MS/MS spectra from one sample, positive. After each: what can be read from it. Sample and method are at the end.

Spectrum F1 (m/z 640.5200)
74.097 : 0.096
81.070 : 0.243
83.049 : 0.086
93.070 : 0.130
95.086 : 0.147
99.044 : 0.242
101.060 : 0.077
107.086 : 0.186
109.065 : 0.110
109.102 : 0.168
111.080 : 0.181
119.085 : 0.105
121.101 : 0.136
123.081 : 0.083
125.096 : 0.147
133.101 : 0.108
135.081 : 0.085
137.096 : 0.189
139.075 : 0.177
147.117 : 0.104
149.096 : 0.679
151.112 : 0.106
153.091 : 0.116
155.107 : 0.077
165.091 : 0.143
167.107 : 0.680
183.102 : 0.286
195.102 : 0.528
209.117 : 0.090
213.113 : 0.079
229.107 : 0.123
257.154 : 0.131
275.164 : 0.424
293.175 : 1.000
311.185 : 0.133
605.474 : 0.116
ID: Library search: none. No formula scored well. By mass alone: 147.117 C11H15+, 119.085 C9H11+, 109.102 C8H13+, 109.065 C7H9O+, 107.086 C8H11+, 95.086 C7H11+, 93.070 C7H9+, 83.049 C5H7O+, 81.070 C6H9+, 74.097 C4H12N+. Observed at 6.8 min.

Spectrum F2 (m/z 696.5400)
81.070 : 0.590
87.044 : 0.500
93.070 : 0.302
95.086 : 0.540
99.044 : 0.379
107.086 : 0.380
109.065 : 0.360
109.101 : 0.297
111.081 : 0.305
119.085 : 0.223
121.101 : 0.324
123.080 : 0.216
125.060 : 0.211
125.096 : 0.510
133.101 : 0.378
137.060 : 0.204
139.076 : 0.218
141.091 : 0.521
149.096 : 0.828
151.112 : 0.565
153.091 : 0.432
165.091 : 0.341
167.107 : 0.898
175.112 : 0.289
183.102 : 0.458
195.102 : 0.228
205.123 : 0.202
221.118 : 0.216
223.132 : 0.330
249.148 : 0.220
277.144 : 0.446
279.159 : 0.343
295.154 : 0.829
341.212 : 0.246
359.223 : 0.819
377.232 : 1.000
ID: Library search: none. Candidate ion formulas, none certain: C40H74NO8+ (score 0.75, explains 100%). Top candidate: [M+H]+ of C40H73NO8. Assuming C40H74NO8+: main product ions: 377.232 C22H33O5+, 359.223 C22H31O4+, 341.212 C22H29O3+, 295.154 C16H23O5+, 279.159 C16H23O4+, 277.144 C16H21O4+, 249.148 C15H21O3+, 223.132 C13H19O3+, 221.118 C13H17O3+, 205.123 C13H17O2+, 195.102 C11H15O3+, 183.102 C10H15O3+, 175.112 C12H15O+, 167.107 C10H15O2+, 165.091 C10H13O2+, 153.091 C9H13O2+, 151.112 C10H15O+, 149.096 C10H13O+, 141.091 C8H13O2+, 139.076 C8H11O2+, 137.060 C8H9O2+, 125.096 C8H13O+, 125.060 C7H9O2+, 123.080 C8H11O+, 119.085 C9H11+, 111.081 C7H11O+, 109.101 C8H13+, 109.065 C7H9O+, 107.086 C8H11+, 99.044 C5H7O2+, 95.086 C7H11+, 93.070 C7H9+, 87.044 C4H7O2+, 81.070 C6H9+. Observed at 6.8 min.

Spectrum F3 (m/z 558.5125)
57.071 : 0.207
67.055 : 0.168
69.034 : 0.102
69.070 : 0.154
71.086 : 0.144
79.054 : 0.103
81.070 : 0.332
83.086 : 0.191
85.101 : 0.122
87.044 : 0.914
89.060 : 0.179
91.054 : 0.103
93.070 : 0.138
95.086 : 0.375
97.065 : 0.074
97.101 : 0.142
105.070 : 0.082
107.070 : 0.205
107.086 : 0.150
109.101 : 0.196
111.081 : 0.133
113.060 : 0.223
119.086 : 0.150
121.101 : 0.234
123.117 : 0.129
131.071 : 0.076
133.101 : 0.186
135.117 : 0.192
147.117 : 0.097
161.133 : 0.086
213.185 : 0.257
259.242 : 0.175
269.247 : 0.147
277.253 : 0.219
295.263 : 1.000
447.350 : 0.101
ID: Best ion formula, uncertain: C33H68NO5+. Observed at 6.8 min.
Annotated peaks: 57.071: C4H9+ | 67.055: C5H7+ | 69.034: C4H5O+ | 69.070: C5H9+ | 71.086: C5H11+ | 79.054: C6H7+ | 81.070: C6H9+ | 83.086: C6H11+ | 85.101: C6H13+ | 87.044: C4H7O2+ | 91.054: C7H7+ | 93.070: C7H9+ | 95.086: C7H11+ | 97.065: C6H9O+ | 97.101: C7H13+ | 105.070: C8H9+ | 107.070: C4H11O3+ | 107.086: C8H11+ | 109.101: C8H13+ | 111.081: C7H11O+ | 113.060: C6H9O2+ | 119.086: C9H11+ | 123.117: C9H15+ | 131.071: C6H11O3+ | 135.117: C10H15+ | 147.117: C11H15+ | 161.133: C12H17+ | 213.185: C13H25O2+ | 259.242: C19H31+ | 269.247: C17H33O2+ | 277.253: C19H33O+ | 295.263: C19H35O2+

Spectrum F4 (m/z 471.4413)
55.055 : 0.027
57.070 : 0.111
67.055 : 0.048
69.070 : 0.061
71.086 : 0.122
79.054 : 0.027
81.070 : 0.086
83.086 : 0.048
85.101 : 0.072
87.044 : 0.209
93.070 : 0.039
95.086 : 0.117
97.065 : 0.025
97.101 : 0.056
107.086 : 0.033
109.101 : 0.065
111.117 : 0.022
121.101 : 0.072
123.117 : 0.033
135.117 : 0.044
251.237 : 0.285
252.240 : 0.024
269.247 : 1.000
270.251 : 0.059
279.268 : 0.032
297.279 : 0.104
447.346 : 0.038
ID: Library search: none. Candidate ion formulas, none certain: C29H59O4+ (score 0.87, explains 93%). Top candidate: [M+H]+ of C29H58O4. Assuming C29H59O4+: peaks explained: 297.279 C19H37O2+, 269.247 C17H33O2+, 251.237 C17H31O+, 135.117 C10H15+, 109.101 C8H13+, 97.101 C7H13+, 95.086 C7H11+, 87.044 C4H7O2+, 85.101 C6H13+, 83.086 C6H11+, 81.070 C6H9+, 71.086 C5H11+, 69.070 C5H9+, 67.055 C5H7+, 57.070 C4H9+. Observed at 6.8 min.

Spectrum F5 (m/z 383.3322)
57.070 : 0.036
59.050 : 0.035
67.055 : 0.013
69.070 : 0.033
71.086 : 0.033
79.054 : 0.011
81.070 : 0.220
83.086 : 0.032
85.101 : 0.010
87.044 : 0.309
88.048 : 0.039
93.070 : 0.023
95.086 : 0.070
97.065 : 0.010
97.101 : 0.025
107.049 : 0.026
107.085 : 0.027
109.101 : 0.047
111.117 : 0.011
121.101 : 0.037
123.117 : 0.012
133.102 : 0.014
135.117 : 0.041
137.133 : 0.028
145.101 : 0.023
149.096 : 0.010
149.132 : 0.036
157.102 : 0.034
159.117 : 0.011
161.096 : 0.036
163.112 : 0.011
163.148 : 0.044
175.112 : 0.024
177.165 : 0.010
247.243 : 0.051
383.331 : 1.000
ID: Composition C27H43O+; not identified further. Class: Steroids and steroid derivatives. Observed at 6.8 min.
Chance of each structure for C27H42O [M+H]+: 3,5-cholestadien-7-one, CC(C)CCCC(C)C1CCC2C3C(=O)C=C4C=CCCC4(C)C3CCC12C: 0.21 | Cholest-4,6-Dien-3-One, CC(C)CCCC(C)C1CCC2C3C=CC4=CC(=O)CCC4(C)C3CCC12C: 0.10 | other: 0.69
Annotated peaks: 57.070: C4H9+ | 59.050: C3H7O+ | 67.055: C5H7+ | 69.070: C5H9+ | 71.086: C5H11+ | 81.070: C6H9+ | 83.086: C6H11+ | 93.070: C7H9+ | 95.086: C7H11+ | 97.101: C7H13+ | 107.049: C7H7O+ | 107.085: C8H11+ | 109.101: C8H13+ | 135.117: C10H15+ | 137.133: C10H17+ | 145.101: C11H13+ | 149.132: C11H17+ | 157.102: C12H13+ | 161.096: C11H13O+ | 163.148: C12H19+ | 175.112: C12H15O+ | 247.243: C18H31+ (loss of C9H12O) | 383.331: precursor

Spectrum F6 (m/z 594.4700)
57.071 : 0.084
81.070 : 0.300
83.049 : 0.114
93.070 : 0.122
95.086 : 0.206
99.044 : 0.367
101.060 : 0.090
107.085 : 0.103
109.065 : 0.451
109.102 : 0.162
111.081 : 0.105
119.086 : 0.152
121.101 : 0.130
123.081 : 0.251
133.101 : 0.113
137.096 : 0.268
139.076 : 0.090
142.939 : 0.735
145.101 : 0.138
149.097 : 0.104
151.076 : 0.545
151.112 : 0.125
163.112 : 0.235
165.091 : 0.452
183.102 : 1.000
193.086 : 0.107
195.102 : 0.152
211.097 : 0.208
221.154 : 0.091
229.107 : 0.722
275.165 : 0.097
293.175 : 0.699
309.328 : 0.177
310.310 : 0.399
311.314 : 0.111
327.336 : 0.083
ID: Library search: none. No formula scored well. By mass alone: 163.112 C11H15O+, 149.097 C10H13O+, 145.101 C11H13+, 119.086 C9H11+, 109.102 C8H13+, 107.085 C8H11+, 95.086 C7H11+, 93.070 C7H9+, 81.070 C6H9+, 57.071 C4H9+. Observed at 6.8 min.

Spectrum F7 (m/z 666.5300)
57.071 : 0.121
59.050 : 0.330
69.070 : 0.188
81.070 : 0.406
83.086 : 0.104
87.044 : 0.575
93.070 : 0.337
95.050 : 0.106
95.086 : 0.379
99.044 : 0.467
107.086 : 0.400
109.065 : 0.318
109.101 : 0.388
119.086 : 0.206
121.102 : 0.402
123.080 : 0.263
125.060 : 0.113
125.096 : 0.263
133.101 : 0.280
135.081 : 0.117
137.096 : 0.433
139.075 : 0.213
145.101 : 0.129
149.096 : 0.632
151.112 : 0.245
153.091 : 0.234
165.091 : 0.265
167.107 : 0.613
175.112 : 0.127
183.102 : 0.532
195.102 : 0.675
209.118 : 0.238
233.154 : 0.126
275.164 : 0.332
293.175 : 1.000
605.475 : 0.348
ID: Ion C39H72NO7+, likely [M+NH4]+ of C39H68O7; structure open. A better scan would help confirm this. Observed at 6.8 min.
Chance of each structure for C39H68O7 [M+NH4]+: Uvaricin, CCCCCCCCCCC(OC(C)=O)C1CCC(C2CCC(C(O)CCCCCCCCCCCCC3=CC(C)OC3=O)O2)O1: 0.19 | CCCCCCCCCCCCC=CCCC(O)C1CCC(C2CCC(CCCCCCC(O)CC3=CC(C)OC3=O)O2)OCO1: 0.04 | other: 0.77
Annotated peaks: 57.071: C4H9+ | 59.050: C3H7O+ | 69.070: C5H9+ | 81.070: C6H9+ | 83.086: C6H11+ | 87.044: C4H7O2+ | 93.070: C7H9+ | 95.050: C6H7O+ | 95.086: C7H11+ | 99.044: C5H7O2+ | 107.086: C8H11+ | 109.065: C7H9O+ | 109.101: C8H13+ | 119.086: C9H11+ | 123.080: C8H11O+ | 125.060: C7H9O2+ | 125.096: C8H13O+ | 135.081: C9H11O+ | 137.096: C9H13O+ | 139.075: C8H11O2+ | 145.101: C11H13+ | 149.096: C10H13O+ | 151.112: C10H15O+ | 153.091: C9H13O2+ | 165.091: C10H13O2+ | 167.107: C10H15O2+ | 175.112: C12H15O+ | 183.102: C10H15O3+ | 195.102: C11H15O3+ | 209.118: C12H17O3+ | 233.154: C15H21O2+ | 275.164: C17H23O3+ | 293.175: C17H25O4+ | 605.475: C37H65O6+ (loss of C2H7NO)

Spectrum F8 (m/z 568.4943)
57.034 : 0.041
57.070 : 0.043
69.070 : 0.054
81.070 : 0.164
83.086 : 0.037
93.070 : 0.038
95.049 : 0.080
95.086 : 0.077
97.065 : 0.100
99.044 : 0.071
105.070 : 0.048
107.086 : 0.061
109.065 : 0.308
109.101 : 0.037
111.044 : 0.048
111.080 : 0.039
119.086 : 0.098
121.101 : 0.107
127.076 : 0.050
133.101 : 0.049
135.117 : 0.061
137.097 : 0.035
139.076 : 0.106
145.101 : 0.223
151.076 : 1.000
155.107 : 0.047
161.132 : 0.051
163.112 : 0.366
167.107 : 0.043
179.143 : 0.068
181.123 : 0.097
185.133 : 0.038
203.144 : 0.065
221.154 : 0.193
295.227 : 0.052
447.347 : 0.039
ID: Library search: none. Candidate ion formulas, none certain: C34H66NO5+ (score 0.87, explains 100%). Top candidate: [M+NH4]+ of C34H62O5. Assuming C34H66NO5+: fragment formulas: 295.227 C18H31O3+, 221.154 C14H21O2+, 203.144 C14H19O+, 181.123 C11H17O2+, 179.143 C12H19O+, 167.107 C10H15O2+, 163.112 C11H15O+, 161.132 C12H17+, 155.107 C9H15O2+, 151.076 C9H11O2+, 145.101 C11H13+, 139.076 C8H11O2+, 135.117 C10H15+, 127.076 C7H11O2+, 119.086 C9H11+, 111.044 C6H7O2+, 109.065 C7H9O+, 107.086 C8H11+, 105.070 C8H9+, 99.044 C5H7O2+, 97.065 C6H9O+, 95.086 C7H11+, 95.049 C6H7O+, 81.070 C6H9+, 69.070 C5H9+, 57.070 C4H9+, 57.034 C3H5O+. Observed at 6.8 min.

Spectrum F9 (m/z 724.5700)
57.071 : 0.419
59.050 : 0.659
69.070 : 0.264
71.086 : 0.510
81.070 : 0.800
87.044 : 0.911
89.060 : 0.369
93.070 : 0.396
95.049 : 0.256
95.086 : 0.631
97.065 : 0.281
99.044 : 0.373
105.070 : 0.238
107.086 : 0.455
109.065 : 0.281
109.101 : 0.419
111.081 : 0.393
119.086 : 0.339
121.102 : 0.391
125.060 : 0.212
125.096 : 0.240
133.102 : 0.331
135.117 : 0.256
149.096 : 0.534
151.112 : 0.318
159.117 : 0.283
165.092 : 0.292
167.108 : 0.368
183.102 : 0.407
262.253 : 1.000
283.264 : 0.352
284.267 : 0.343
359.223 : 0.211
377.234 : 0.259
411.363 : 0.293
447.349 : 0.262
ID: A weak lead: HexCer 36:3;O2, C42H77NO8, [M+H]+. Observed at 6.8 min.
Annotated peaks: 57.071: C4H9+ | 59.050: C3H7O+ | 69.070: C5H9+ | 71.086: C5H11+ | 81.070: C6H9+ | 87.044: C4H7O2+ | 93.070: C7H9+ | 95.049: C6H7O+ | 95.086: C7H11+ | 97.065: C6H9O+ | 99.044: C5H7O2+ | 105.070: C8H9+ | 107.086: C8H11+ | 109.065: C7H9O+ | 109.101: C8H13+ | 111.081: C7H11O+ | 119.086: C9H11+ | 125.060: C7H9O2+ | 125.096: C8H13O+ | 135.117: C10H15+ | 149.096: C10H13O+ | 151.112: C10H15O+ | 159.117: C12H15+ | 165.092: C10H13O2+ | 167.108: C10H15O2+ | 183.102: C10H15O3+ | 262.253: C18H32N+ | 283.264: C18H35O2+ | 359.223: C22H31O4+ | 377.234: C22H33O5+ | 447.349: C28H47O4+

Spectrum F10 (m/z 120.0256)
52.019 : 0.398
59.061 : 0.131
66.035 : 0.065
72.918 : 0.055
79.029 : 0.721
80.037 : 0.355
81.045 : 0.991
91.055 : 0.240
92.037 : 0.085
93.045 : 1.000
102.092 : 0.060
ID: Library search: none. No formula scored well. Observed at 6.8 min.

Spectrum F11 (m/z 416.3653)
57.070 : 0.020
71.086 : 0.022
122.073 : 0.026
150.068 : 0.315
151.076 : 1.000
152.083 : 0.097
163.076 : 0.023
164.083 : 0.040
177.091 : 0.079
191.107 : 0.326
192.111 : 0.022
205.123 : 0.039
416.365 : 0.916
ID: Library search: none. Candidate ion formulas, none certain: C24H51NO2P+ (score 0.14, explains 95%). Observed at 6.8 min.

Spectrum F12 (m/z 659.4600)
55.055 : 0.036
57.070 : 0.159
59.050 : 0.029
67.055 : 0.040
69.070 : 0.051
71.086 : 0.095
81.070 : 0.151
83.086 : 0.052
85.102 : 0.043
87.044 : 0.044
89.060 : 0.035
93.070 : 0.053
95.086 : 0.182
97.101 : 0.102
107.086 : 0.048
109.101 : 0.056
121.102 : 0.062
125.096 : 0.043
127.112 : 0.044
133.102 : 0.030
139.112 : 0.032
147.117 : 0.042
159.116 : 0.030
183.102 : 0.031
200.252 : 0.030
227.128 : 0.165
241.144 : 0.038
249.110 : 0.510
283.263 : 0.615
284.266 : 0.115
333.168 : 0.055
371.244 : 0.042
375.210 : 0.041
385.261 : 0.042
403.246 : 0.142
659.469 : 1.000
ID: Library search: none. No formula scored well. By mass alone: 147.117 C11H15+, 127.112 C8H15O+, 109.101 C8H13+, 107.086 C8H11+, 97.101 C7H13+, 95.086 C7H11+, 93.070 C7H9+, 89.060 C4H9O2+, 87.044 C4H7O2+, 85.102 C6H13+, 83.086 C6H11+, 81.070 C6H9+, 71.086 C5H11+, 69.070 C5H9+, 67.055 C5H7+, 57.070 C4H9+, 55.055 C4H7+. Observed at 6.8 min.

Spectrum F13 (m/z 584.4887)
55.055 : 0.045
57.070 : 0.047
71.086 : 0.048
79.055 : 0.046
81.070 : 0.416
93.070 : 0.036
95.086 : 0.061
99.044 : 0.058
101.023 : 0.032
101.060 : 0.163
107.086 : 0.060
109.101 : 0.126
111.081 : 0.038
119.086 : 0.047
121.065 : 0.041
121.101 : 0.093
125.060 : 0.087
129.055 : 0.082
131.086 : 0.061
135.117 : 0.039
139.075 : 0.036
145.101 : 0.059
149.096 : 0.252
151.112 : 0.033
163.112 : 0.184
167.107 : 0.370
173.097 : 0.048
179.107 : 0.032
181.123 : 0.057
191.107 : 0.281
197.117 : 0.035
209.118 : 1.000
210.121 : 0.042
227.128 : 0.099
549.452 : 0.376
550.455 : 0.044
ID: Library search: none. Candidate ion formulas, none certain: C34H66NO6+ (score 0.82, explains 100%). Top candidate: [M+NH4]+ of C34H62O6. Assuming C34H66NO6+: fragments: 549.452 C34H61O5+, 227.128 C12H19O4+, 209.118 C12H17O3+, 191.107 C12H15O2+, 181.123 C11H17O2+, 173.097 C12H13O+, 167.107 C10H15O2+, 163.112 C11H15O+, 149.096 C10H13O+, 145.101 C11H13+, 131.086 C10H11+, 129.055 C6H9O3+, 125.060 C7H9O2+, 121.065 C8H9O+, 119.086 C9H11+, 109.101 C8H13+, 107.086 C8H11+, 101.060 C5H9O2+, 99.044 C5H7O2+, 95.086 C7H11+, 81.070 C6H9+, 79.055 C6H7+, 71.086 C5H11+, 57.070 C4H9+, 55.055 C4H7+. Mass differences fit H2O + NH3 to 549.452. Observed at 6.9 min.

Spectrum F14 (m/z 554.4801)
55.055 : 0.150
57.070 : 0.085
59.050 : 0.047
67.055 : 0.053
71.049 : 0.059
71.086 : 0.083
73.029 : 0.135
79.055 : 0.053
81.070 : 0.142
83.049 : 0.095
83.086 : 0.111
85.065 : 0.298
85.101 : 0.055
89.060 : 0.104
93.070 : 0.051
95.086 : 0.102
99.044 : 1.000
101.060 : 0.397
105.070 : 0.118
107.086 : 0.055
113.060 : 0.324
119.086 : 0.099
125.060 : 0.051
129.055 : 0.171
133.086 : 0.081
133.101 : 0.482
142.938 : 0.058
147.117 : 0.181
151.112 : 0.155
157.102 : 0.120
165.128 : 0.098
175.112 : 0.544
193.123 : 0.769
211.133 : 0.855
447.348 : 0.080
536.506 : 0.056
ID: Best ion formula, uncertain: C33H64NO5+. A better scan would help confirm this. Observed at 6.9 min.
Annotated peaks: 55.055: C4H7+ | 57.070: C4H9+ | 59.050: C3H7O+ | 67.055: C5H7+ | 71.049: C4H7O+ | 71.086: C5H11+ | 73.029: C3H5O2+ | 79.055: C6H7+ | 81.070: C6H9+ | 83.049: C5H7O+ | 83.086: C6H11+ | 85.065: C5H9O+ | 85.101: C6H13+ | 93.070: C7H9+ | 95.086: C7H11+ | 99.044: C5H7O2+ | 101.060: C5H9O2+ | 105.070: C8H9+ | 107.086: C8H11+ | 113.060: C6H9O2+ | 119.086: C9H11+ | 125.060: C7H9O2+ | 129.055: C6H9O3+ | 147.117: C11H15+ | 151.112: C10H15O+ | 157.102: C12H13+ | 165.128: C11H17O+ | 175.112: C12H15O+ | 193.123: C12H17O2+ | 211.133: C12H19O3+

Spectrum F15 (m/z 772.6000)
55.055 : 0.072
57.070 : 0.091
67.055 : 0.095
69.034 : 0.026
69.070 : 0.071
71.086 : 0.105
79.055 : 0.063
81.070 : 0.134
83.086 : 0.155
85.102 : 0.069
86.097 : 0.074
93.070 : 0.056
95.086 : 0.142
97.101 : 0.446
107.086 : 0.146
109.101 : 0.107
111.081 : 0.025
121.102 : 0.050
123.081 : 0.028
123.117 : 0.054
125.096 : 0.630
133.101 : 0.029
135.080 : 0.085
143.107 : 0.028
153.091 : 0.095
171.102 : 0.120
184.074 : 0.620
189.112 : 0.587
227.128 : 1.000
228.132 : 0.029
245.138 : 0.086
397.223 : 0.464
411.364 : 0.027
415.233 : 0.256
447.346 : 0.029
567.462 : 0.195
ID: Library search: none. No formula scored well. By mass alone: 171.102 C9H15O3+, 123.117 C9H15+, 109.101 C8H13+, 107.086 C8H11+, 97.101 C7H13+, 95.086 C7H11+, 93.070 C7H9+, 86.097 C5H12N+, 85.102 C6H13+, 83.086 C6H11+, 81.070 C6H9+, 79.055 C6H7+, 71.086 C5H11+, 69.070 C5H9+, 67.055 C5H7+, 57.070 C4H9+, 55.055 C4H7+. Observed at 6.9 min.

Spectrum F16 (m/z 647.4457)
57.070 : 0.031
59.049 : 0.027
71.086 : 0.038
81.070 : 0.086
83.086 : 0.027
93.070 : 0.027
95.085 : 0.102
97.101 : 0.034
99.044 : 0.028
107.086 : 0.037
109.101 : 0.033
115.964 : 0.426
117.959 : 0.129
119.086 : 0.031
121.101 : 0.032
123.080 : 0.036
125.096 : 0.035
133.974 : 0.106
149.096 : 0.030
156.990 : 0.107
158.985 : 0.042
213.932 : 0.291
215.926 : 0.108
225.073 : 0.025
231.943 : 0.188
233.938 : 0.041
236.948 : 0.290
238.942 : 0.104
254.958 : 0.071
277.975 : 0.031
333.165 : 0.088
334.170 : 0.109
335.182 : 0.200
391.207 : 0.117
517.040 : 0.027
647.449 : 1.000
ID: Best ion formula, uncertain: C36H64NaO8+. A better scan would help confirm this. Observed at 6.9 min.

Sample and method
Organism: Homo sapiens
Mass spectrometer: Q Exactive
Clinical group: healthy
Extract: ethanol-water (9:1)
Method: C18 positive ESI, Q Exactive
Material: vagina
Study: Amerindians UrbanizationGradient
Repository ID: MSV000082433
